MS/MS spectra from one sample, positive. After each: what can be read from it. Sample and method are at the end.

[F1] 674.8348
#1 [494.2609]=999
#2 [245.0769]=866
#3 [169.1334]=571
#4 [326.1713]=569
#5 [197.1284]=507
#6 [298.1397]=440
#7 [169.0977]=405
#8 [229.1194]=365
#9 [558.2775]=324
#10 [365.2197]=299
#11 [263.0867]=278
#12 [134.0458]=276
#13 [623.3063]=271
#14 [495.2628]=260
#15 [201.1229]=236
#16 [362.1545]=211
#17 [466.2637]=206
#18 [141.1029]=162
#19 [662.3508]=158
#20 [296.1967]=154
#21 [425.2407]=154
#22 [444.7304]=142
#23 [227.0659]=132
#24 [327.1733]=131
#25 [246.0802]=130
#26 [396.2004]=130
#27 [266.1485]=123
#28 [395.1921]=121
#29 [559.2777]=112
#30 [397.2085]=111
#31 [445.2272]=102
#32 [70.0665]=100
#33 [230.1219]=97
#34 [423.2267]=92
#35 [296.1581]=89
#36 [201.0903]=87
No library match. No confident formula. Fragments with one fitting formula: 169.0977 C8H13N2O2+, 141.1029 C7H13N2O+. Retention time: 219 s.

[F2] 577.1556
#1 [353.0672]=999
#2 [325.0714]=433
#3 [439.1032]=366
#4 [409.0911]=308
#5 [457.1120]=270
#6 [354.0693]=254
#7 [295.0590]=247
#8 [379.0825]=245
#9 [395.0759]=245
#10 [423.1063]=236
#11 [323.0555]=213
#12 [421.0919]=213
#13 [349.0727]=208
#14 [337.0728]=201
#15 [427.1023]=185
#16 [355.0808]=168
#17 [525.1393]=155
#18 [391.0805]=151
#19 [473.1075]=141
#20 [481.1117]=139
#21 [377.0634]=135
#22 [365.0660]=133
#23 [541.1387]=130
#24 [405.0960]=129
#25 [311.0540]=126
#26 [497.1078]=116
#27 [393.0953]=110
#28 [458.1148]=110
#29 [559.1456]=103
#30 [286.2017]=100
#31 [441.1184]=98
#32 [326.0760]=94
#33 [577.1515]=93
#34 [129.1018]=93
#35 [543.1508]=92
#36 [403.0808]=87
Composition C27H29O14+; not identified further. Confidence 1.00. Retention time: 222 s.
Chance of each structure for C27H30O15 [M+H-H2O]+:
Vicenin 2, O=c1cc(-c2ccc(O)cc2)oc2c(C3OC(CO)C(O)C(O)C3O)c(O)c(C3OC(CO)C(O)C(O)C3O)c(O)c12, p=20%
O=c1c(-c2ccc(O)cc2)coc2c(C3OC(CO)C(O)C(O)C3O)c(O)c(C3OC(CO)C(O)C(O)C3O)c(O)c12, p=6%
not listed, p=74%

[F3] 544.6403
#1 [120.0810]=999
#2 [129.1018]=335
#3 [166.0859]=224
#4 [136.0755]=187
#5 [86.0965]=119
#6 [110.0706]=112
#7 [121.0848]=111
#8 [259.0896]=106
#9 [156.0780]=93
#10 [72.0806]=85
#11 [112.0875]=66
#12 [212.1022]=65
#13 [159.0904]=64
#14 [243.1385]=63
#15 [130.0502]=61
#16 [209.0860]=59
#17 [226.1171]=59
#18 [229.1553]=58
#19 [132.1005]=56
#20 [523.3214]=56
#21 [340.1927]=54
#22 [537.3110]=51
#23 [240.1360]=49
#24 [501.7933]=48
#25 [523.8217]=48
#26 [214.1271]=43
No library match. No confident formula. Fragments with one fitting formula: 136.0755 C8H10NO+, 130.0502 C5H8NO3+, 120.0810 C8H10N+, 86.0965 C5H12N+, 72.0806 C4H10N+. Retention time: 256 s.

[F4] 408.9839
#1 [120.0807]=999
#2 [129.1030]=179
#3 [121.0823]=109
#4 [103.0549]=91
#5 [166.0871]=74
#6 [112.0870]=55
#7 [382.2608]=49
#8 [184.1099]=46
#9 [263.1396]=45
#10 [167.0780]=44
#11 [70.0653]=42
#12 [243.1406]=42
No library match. No confident formula. Fragments with one fitting formula: 166.0871 C9H12NO2+, 129.1030 C6H13N2O+, 120.0807 C8H10N+, 112.0870 C5H10N3+, 103.0549 C8H7+. Retention time: 256 s.

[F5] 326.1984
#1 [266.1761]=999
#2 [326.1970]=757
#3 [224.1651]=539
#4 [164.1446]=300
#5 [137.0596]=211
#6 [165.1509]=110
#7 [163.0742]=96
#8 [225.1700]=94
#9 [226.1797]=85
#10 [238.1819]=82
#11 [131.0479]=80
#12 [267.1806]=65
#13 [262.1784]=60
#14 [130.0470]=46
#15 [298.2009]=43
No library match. No confident formula. Losses from the precursor: C2H4O2 to 266.1761, C6H10O5 to 164.1446. Retention time: 252 s.

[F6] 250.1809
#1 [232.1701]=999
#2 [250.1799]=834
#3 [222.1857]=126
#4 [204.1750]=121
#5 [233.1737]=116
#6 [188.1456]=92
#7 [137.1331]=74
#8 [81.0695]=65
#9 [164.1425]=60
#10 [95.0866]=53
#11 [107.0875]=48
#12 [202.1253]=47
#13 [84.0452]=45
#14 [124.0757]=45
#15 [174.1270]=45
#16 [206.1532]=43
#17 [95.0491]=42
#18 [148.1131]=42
Ion C15H24NO2+, likely [M+H]+ of C15H23NO2; structure open. Confidence 0.76. Retention time: 252 s.

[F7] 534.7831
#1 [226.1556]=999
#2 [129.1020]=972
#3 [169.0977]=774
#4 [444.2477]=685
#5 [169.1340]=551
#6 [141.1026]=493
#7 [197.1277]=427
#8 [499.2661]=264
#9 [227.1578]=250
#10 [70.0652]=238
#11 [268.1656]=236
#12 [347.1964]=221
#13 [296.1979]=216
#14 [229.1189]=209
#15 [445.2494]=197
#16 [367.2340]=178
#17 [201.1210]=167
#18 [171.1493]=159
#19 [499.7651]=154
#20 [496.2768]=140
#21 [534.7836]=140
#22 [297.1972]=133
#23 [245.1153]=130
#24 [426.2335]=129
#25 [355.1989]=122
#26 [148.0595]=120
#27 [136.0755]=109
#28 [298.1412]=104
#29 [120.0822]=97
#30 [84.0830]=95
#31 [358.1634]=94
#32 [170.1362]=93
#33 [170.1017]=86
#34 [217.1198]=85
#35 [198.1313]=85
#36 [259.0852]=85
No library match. No confident formula. Fragments with one fitting formula: 171.1493 C9H19N2O+, 169.1340 C9H17N2O+, 169.0977 C8H13N2O2+, 141.1026 C7H13N2O+, 136.0755 C8H10NO+, 129.1020 C6H13N2O+, 70.0652 C4H8N+. Retention time: 187 s.

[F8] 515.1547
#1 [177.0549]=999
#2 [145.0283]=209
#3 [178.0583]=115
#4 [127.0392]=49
Ion C26H27O11+, likely [M+H]+ of C26H26O11; structure open. Likely class: Cinnamic acids and derivatives. Confidence 0.71. Retention time: 324 s.
Chance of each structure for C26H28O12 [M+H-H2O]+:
COc1cc(C=CC(=O)OC2C(O)C(O)C(O)C(OC(=O)C=Cc3ccc(O)c(OC)c3)C2O)ccc1O, p=9%
COc1cc(C=CC(=O)OC2C(O)C(O)C(OC(=O)C=Cc3ccc(O)c(OC)c3)C(O)C2O)ccc1O, p=6%
not listed, p=85%

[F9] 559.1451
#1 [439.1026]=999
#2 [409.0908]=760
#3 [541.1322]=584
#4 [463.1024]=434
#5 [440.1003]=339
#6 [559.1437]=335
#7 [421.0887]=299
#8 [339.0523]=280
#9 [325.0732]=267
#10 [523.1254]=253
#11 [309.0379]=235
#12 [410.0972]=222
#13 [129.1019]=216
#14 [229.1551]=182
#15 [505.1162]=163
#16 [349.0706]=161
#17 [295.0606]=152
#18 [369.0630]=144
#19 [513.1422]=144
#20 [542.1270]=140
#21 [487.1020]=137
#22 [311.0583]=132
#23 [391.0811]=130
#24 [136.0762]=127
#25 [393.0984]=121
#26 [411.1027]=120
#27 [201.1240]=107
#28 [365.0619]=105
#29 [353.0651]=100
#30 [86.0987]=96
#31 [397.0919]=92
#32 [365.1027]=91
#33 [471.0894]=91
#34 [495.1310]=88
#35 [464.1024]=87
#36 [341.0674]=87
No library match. Ranked ion formulas (unconfirmed): C19H31N2O15S+ (score 0.11, explains 89%). Fragments with one fitting formula: 136.0762 C8H10NO+. Retention time: 252 s.

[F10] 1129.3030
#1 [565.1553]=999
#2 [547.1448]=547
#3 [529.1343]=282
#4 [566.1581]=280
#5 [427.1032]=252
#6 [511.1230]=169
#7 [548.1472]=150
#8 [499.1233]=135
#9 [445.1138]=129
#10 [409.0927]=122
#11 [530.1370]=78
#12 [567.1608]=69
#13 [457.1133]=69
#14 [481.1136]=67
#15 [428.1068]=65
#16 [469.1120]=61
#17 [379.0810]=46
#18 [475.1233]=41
Composition C52H57O28+; not identified further. This ion alone may not settle the call. Much of the strong signal is not assigned to this ion. Retention time: 213 s.

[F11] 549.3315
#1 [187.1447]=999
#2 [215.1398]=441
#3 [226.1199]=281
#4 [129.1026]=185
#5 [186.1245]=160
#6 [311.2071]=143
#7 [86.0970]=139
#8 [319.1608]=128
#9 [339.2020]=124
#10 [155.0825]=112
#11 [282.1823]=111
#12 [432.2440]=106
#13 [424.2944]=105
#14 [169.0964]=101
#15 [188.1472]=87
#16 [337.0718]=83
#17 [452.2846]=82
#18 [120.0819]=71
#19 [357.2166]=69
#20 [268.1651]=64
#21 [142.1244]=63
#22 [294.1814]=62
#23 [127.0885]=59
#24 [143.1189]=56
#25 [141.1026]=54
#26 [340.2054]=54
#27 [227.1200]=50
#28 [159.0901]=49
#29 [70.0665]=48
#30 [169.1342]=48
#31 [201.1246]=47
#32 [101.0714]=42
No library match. No confident formula. Fragments with one fitting formula: 141.1026 C7H13N2O+, 129.1026 C6H13N2O+, 86.0970 C5H12N+. Retention time: 241 s.

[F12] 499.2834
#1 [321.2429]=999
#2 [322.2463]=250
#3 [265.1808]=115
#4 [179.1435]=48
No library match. Ranked ion formulas (unconfirmed): C25H43N2O6S+ (score 0.20, explains 95%). Retention time: 347 s.

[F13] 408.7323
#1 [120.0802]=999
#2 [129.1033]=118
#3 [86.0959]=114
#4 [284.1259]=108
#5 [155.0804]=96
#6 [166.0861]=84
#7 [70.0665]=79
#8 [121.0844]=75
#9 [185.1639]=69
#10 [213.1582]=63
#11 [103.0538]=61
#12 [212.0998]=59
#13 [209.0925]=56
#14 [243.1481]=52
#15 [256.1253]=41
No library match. No confident formula. Fragments with one fitting formula: 103.0538 C8H7+, 86.0959 C5H12N+. Retention time: 257 s.

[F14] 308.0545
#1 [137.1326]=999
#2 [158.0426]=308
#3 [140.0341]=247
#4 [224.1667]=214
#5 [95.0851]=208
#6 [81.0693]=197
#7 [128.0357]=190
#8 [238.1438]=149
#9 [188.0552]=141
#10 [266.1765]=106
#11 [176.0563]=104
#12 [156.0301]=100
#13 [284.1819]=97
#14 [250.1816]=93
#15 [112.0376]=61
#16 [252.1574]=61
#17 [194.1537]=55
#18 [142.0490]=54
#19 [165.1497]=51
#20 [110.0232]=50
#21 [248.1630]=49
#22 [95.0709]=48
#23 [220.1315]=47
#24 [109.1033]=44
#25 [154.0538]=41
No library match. No confident formula. Fragments with one fitting formula: 140.0341 C6H6NO3+, 95.0851 C7H11+, 81.0693 C6H9+. Retention time: 254 s.

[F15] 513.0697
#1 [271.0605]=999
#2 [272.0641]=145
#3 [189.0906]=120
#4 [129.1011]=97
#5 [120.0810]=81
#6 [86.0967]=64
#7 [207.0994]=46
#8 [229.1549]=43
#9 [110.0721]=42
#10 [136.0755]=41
Ion formula probably C21H21O13S+. Confidence 0.52. Retention time: 238 s.
Chance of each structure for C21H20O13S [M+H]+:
Thalassiolin C, O=c1cc(-c2ccc(O)cc2)oc2cc(OC3OC(CO)C(O)C(O)C3OS(=O)(=O)O)cc(O)c12, p=16%
O=c1c(-c2ccc(O)cc2)coc2cc(OC3OC(COS(=O)(=O)O)C(O)C(O)C3O)cc(O)c12 (in silico), p=3%
O=c1cc(-c2ccc(O)cc2)oc2cc(OC3OC(COS(=O)(=O)O)C(O)C(O)C3O)cc(O)c12 (in silico), p=3%
not listed, p=78%

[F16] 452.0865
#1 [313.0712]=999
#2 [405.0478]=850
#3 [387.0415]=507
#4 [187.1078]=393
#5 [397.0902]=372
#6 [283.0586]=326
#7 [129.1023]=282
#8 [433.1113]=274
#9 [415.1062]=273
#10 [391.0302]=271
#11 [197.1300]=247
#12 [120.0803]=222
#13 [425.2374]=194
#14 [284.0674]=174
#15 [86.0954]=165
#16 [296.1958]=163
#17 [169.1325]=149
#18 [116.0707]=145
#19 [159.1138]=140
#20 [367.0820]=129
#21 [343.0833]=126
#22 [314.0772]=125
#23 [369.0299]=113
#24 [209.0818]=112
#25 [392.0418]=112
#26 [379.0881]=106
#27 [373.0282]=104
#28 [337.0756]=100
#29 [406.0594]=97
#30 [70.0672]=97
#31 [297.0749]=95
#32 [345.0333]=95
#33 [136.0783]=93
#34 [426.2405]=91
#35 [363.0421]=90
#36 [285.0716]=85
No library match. No confident formula. Fragments with one fitting formula: 129.1023 C6H13N2O+, 120.0803 C8H10N+, 116.0707 C5H10NO2+. Retention time: 225 s.

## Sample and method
Source given for the study: food metagenome
MS platform: maXis
Study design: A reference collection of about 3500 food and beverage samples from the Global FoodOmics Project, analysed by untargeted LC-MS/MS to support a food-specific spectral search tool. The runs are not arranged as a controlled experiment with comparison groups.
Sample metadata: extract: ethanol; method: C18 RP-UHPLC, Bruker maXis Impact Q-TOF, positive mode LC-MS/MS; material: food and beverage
Title: Global Foodomics dataset 3500
Keywords: food
Accession: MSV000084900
